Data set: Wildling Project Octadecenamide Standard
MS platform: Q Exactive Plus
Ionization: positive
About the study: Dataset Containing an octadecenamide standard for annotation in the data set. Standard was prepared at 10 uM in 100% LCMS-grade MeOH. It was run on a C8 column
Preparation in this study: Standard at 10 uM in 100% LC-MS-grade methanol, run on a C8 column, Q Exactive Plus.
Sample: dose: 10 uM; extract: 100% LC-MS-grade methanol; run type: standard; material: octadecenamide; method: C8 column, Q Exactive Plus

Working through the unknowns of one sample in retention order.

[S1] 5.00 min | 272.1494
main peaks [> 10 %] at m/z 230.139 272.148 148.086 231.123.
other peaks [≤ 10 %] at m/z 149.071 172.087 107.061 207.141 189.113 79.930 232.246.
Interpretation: Precursor loses C2H2O to 230.139. Formula candidates: C14H18N5O+ 0.90. If right, neutral C14H17N5O, [M+H]+. Under C14H18N5O+: fragment formulas: 231.123 C12H15N4O+, 230.139 C12H16N5+, 189.113 C10H13N4+, 172.087 C10H10N3+, 149.071 C8H9N2O+, 148.086 C8H10N3+, 107.061 C6H7N2+. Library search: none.

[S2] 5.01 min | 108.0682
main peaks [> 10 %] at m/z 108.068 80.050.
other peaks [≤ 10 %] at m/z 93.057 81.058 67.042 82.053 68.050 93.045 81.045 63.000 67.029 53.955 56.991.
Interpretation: Precursor loses HCN to 81.058. Small ions: 93.045 C5H5N2+, 81.045 C4H5N2+, 80.050 C5H6N+, 68.050 C4H6N+, 67.029 C3H3N2+. Formula: undetermined. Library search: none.

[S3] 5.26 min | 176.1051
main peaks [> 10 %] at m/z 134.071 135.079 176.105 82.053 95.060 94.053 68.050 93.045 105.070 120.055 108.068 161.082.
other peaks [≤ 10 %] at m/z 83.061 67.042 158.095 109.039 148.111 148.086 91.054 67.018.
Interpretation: Small ions: 134.071 C7H8N3+, 120.055 C6H6N3+, 105.070 C8H9+, 83.061 C4H7N2+, 68.050 C4H6N+. Formula: undetermined. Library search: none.

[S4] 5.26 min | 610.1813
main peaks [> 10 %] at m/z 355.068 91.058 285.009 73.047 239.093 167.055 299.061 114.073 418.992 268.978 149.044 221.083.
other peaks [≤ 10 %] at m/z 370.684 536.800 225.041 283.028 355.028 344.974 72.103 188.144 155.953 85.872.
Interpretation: Likely siloxane background ion. Estimated probability 0.95.

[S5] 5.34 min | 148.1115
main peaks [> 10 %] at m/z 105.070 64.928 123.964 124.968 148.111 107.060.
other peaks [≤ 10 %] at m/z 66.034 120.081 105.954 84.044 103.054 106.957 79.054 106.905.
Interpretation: Composition C10H14N+; not identified further.

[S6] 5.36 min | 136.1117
main peaks [> 10 %] at m/z 136.112 [C9H14N+ (precursor)] 108.081 [C7H10N+ (C2H4 lost)] 91.054 [C7H7+ (C2H7N lost)] 109.076 119.035.
other peaks [≤ 10 %] at m/z 121.088 [C8H11N+•] 109.010 118.065 105.070 [C8H9+ (CH5N lost)] 96.068 94.065 [C6H8N+ (C3H6 lost)] 94.040 95.061.
Interpretation: Tentative composition C9H14N+. The call may need more than this one scan. Estimated probability 0.79.

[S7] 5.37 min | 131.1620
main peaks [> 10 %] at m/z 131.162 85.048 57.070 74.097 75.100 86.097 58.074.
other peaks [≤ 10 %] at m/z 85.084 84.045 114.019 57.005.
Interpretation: Precursor loses C4H8 to 75.100. Formula: undetermined. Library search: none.

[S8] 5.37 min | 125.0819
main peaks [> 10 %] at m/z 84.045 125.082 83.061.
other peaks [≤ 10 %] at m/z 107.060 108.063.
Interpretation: Small ions: 84.045 C4H6NO+, 83.061 C4H7N2+. Possible markers: 84.045 (glutamate or glutamine fragment). Formula: undetermined. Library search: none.

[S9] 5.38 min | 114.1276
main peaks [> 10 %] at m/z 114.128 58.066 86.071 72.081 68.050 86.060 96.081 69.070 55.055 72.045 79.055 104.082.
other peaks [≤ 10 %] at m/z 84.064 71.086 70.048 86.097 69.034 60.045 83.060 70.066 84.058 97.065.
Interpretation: Ion C7H16N+, likely [M+H]+ of C7H15N; structure open.

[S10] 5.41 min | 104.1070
main peaks [> 10 %] at m/z 104.107 [C5H14NO+ (precursor)] 60.081 [C3H10N+ protonated trimethylamine] 58.066 [C3H8N+ dimethyliminium] 62.930.
other peaks [≤ 10 %] at m/z 86.097 [C5H12N+ (H2O lost)] 87.044 61.011.
Interpretation: Likely Choline, C[N+](C)(C)CCO (C5H14NO, [M]+). Estimated probability 0.84.
Possible structures for C5H14NO [M]+ (probability): Choline, C[N+](C)(C)CCO (0.84) | none of these (0.16)

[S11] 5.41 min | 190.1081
main peaks [> 10 %] at m/z 105.070 70.929 106.065 [C7H8N+ (C2H4N4 lost)] 149.070 [C6H7N5+•] 67.029 [C3H3N2+] 148.086 [C8H10N3+ (CH2N2 lost)] 121.965 153.144 85.028 108.055 [C5H6N3+ (C4H6N2 lost)] 74.914 117.978.
Interpretation: Tentative composition C9H12N5+. Estimated probability 0.54.

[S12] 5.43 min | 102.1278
main peaks [> 10 %] at m/z 102.128 [C6H16N+ (precursor)] 74.097 [C4H12N+ (C2H4 lost)] 58.066 [C3H8N+ (C3H8 lost)].
other peaks [≤ 10 %] at m/z 59.061 60.064 72.081 [C4H10N+ (C2H6 lost)] 56.050 57.070 [C4H9+ (C2H7N lost)] 60.045 85.029 60.058 84.081.
Interpretation: [M+H]+ of C6H15N; best candidate, uncertain: Triethylamine, CCN(CC)CC. Estimated probability 0.69.
Possible structures for C6H15N [M+H]+ (probability): Triethylamine, CCN(CC)CC (0.69) | hexylamine, CCCCCCN (0.14) | none of these (0.17)

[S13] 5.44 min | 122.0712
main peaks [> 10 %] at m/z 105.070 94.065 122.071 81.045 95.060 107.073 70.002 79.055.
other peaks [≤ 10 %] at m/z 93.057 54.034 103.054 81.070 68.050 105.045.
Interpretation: Composition C6H8N3+; not identified further. May be an in-source fragment.

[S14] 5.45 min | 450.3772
main peaks [> 10 %] at m/z 73.065 [C4H9O+] 55.055 [C4H7+] 145.122 [C8H17O2+].
other peaks [≤ 10 %] at m/z 70.878 70.882.
Interpretation: Ion C24H52NO6+, likely [M+NH4]+ of C24H48O6; structure open. Estimated probability 0.82.
Possible structures for C24H48O6 [M+NH4]+ (probability): 1,6,11,16,21,26-hexaoxacyclotriacontane, C1CCOCCCCOCCCCOCCCCOCCCCOCCCCOC1 (0.48) | none of these (0.52)

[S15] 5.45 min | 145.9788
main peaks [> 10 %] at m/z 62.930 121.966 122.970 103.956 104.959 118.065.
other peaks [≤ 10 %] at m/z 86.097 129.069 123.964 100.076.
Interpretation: Likely inorganic or metal-containing ion. Estimated probability 0.80.

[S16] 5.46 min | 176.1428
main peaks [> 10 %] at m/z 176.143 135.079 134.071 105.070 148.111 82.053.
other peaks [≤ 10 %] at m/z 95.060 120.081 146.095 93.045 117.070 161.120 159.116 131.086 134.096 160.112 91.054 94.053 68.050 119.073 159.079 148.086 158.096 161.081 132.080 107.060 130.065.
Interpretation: Composition C12H18N+; not identified further. Another ion of the same compound would help confirm this.

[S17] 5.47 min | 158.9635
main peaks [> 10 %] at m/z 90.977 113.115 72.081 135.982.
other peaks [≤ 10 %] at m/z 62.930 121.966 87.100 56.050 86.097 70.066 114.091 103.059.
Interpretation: Likely inorganic or metal-containing ion. Estimated probability 0.80.

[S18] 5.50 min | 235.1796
main peaks [> 10 %] at m/z 235.180 [C14H23N2O+ (precursor)] 176.143 [C12H18N+ (C2H5NO lost)] 124.087 93.070 [C7H9+] 70.081 108.081 [C7H10N+] 148.087 73.065 [C4H9O+].
other peaks [≤ 10 %] at m/z 119.086 [C9H11+] 70.077 110.096 [C7H12N+] 159.116 [C12H15+ (C2H8N2O lost)] 135.117 [C10H15+] 107.085 [C8H11+] 55.055 [C4H7+] 152.081 207.123 125.072 [C6H9N2O+] 120.910 101.084 225.878.
Interpretation: Tentative composition C14H23N2O+. Estimated probability 0.55.

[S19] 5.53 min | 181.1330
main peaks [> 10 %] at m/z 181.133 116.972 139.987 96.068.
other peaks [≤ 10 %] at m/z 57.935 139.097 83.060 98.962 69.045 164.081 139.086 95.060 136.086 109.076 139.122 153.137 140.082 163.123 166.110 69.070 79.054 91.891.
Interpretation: Tentative composition C10H17N2O+.
